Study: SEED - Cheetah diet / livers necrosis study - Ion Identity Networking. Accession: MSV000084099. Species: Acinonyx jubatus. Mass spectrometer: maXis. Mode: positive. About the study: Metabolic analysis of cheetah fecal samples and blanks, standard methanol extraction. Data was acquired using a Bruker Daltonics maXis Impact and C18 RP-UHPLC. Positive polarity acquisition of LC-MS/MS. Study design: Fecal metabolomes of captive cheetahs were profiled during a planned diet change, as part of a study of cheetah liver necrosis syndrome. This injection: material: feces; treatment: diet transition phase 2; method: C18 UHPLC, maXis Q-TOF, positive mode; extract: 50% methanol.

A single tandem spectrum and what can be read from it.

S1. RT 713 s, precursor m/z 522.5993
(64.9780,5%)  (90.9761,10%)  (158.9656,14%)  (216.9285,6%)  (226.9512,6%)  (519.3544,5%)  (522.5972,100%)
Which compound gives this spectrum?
Reads as inorganic or metal-containing ion.
